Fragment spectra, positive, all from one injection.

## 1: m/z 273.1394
77.0374 5
104.0715 6
106.0659 12 C7H8N+ (C12H9N lost)
166.0673 8
166.0803 8
167.0723 61 C12H9N+•
180.0825 100
181.0879 43
182.0928 7
194.9541 7
233.9399 6
258.1171 7
271.1484 7
273.1374 16 C19H17N2+ precursor
Assignment: C19H17N2+; most likely C19H16N2 as [M+H]+. No structure assigned. A better scan would help confirm this. RT = 10.1 min

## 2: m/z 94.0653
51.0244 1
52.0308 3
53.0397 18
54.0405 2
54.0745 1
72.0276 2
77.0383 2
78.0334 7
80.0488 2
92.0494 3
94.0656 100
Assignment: Ion formula C6H8N+; adduct and structure open. A better scan would help confirm this. RT = 10.4 min

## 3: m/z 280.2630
55.0538 46 C4H7+
69.0701 36 C5H9+
81.0698 63 C6H9+ (C12H25NO lost)
83.0852 34 C6H11+ (C12H23NO lost)
91.0544 25 C7H7+ (C11H27NO lost)
95.0852 100 C7H11+ (C11H23NO lost)
97.1019 44 C7H13+ (C11H21NO lost)
107.0863 24 C8H11+ (C10H23NO lost)
109.1008 77 C8H13+ (C10H21NO lost)
114.0902 27
119.0851 24 C9H11+ (C9H23NO lost)
123.1168 23 C9H15+ (C9H19NO lost)
245.2257 25 C18H29+ (H2O + NH3 lost)
263.2372 30 C18H31O+ (NH3 lost)
Assignment: A weak lead: FA 18:2 amide, C18H33NO, [M+H]+. RT = 10.3 min

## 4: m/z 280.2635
55.0543 50 C4H7+
69.0700 28 C5H9+
81.0696 60 C6H9+ (C12H25NO lost)
83.0856 29 C6H11+ (C12H23NO lost)
93.0701 24 C7H9+ (C11H25NO lost)
95.0855 100 C7H11+ (C11H23NO lost)
97.1007 29 C7H13+ (C11H21NO lost)
100.0752 19 C5H10NO+ (C13H24 lost)
109.1019 56 C8H13+ (C10H21NO lost)
114.0919 20 C6H12NO+ (C12H22 lost)
121.1003 24 C9H13+ (C9H21NO lost)
133.1001 22
245.2265 24 C18H29+ (H2O + NH3 lost)
263.2383 24 C18H31O+ (NH3 lost)
Assignment: A weak lead: FA 18:2 amide, C18H33NO, [M+H]+. RT = 10.3 min

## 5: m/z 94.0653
50.0140 2
52.0309 5
53.0393 1 C4H5+ (C2H3N lost)
54.0346 2 C3H4N+ (C3H4 lost)
67.0542 8 C5H7+ (HCN lost)
77.0390 3 C6H5+ (NH3 lost)
78.0348 5 C5H4N+ (CH4 lost)
79.0445 10
80.0341 2
92.0502 2
94.0653 100 C6H8N+ precursor
Assignment: C6H8N+; most likely C6H7N as [M+H]+. No structure assigned. RT = 10.2 min.
Structure candidates, most likely first: 0.12 2-Methylpyridine, Cc1ccccn1 as [M+H]+; 0.12 N-Methylpyridinium, C[n+]1ccccc1 as [M]+; 0.06 4-Methylpyridine, Cc1ccncc1 as [M+H]+; 0.05 3-Methylpyridine, Cc1cccnc1 as [M+H]+; 0.65 not listed

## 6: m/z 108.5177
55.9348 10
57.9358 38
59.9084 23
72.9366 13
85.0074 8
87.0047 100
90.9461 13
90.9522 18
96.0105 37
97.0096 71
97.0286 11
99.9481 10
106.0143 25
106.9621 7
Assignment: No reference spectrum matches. No formula scored well. RT = 10.3 min

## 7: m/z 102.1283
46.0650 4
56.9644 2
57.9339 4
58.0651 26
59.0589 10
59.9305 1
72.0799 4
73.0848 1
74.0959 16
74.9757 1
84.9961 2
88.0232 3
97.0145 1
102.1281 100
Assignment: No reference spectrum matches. No formula scored well. Neutral losses: C4H8 to 46.0650. Fragments with one fitting formula: 74.0959 C4H12N+, 72.0799 C4H10N+, 58.0651 C3H8N+, 46.0650 C2H8N+. RT = 10.4 min

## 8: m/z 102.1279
46.0655 5 C2H8N+ (C4H8 lost)
56.9640 5
58.0652 51 C3H8N+ (C3H8 lost)
59.0605 31
60.0434 2
60.0601 2
72.0818 4 C4H10N+ (C2H6 lost)
73.0875 3
74.0964 22 C4H12N+ (C2H4 lost)
79.0178 4
85.0280 2
95.0176 5
98.0065 3
102.1283 100 C6H16N+ precursor
Assignment: [M+H]+ of C6H15N; best candidate, uncertain: Triethylamine, CCN(CC)CC. Likely class: Organonitrogen compounds. A better scan would help confirm this. RT = 10.2 min.
Structure candidates for C6H15N [M+H]+, most likely first: 0.61 Triethylamine, CCN(CC)CC; 0.39 not listed

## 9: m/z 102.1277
46.0662 2
56.9656 4
58.0652 37 C3H8N+ (C3H8 lost)
59.0595 9
60.0630 3
72.0804 6 C4H10N+ (C2H6 lost)
74.0962 7 C4H12N+ (C2H4 lost)
75.1013 5
80.0326 2
81.0351 2
88.0226 7
95.0221 3
98.0133 2
102.1281 100 C6H16N+ precursor
Assignment: [M+H]+ of C6H15N; best candidate, uncertain: Triethylamine, CCN(CC)CC. Likely class: Organonitrogen compounds. A better scan would help confirm this. RT = 10.4 min.
Structure candidates for C6H15N [M+H]+, most likely first: 0.63 Triethylamine, CCN(CC)CC; 0.37 not listed

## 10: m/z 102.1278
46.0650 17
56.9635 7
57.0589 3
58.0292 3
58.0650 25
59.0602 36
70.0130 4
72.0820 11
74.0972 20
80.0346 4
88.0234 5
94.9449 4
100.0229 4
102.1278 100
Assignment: Ion formula C6H16N+; adduct and structure open. A better scan would help confirm this. RT = 10.0 min

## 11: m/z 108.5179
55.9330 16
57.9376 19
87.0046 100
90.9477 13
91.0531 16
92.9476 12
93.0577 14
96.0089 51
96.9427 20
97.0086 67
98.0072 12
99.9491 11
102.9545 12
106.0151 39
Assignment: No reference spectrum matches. No formula scored well. RT = 10.3 min

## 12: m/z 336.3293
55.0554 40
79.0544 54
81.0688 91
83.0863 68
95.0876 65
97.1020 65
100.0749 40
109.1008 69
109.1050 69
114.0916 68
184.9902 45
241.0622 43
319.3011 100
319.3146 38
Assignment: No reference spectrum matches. No formula scored well. Fragments with one fitting formula: 114.0916 C6H12NO+, 109.1008 C8H13+, 97.1020 C7H13+, 83.0863 C6H11+, 79.0544 C6H7+. RT = 10.1 min

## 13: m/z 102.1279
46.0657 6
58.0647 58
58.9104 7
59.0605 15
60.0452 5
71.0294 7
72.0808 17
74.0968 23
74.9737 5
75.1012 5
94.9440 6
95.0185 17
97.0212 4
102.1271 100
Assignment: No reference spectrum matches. Formula candidates: C6H16N+, score 0.33. Neutral losses: C2H4 to 74.0968, C4H8 to 46.0657. Fragments with one fitting formula: 74.0968 C4H12N+, 72.0808 C4H10N+, 58.0647 C3H8N+, 46.0657 C2H8N+. RT = 10.2 min

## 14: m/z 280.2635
55.0547 30 C4H7+
67.0568 29
79.0532 26 C6H7+
81.0698 100 C6H9+ (C12H25NO lost)
82.0721 16
83.0847 20 C6H11+ (C12H23NO lost)
93.0688 27
95.0855 97 C7H11+ (C11H23NO lost)
97.1009 33 C7H13+ (C11H21NO lost)
100.0758 15 C5H10NO+ (C13H24 lost)
109.1011 63 C8H13+ (C10H21NO lost)
123.1161 50 C9H15+ (C9H19NO lost)
245.2247 19
263.2362 26 C18H31O+ (NH3 lost)
Assignment: A weak lead: FA 18:2 amide, C18H33NO, [M+H]+. RT = 10.4 min

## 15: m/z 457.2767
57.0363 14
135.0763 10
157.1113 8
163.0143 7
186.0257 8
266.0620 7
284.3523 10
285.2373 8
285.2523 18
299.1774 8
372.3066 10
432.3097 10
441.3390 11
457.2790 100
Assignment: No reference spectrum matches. No formula scored well. RT = 10.1 min

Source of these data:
Sample origin: Dictyotales
Instrument: UHPLC-ESI-MS qTof
Preparation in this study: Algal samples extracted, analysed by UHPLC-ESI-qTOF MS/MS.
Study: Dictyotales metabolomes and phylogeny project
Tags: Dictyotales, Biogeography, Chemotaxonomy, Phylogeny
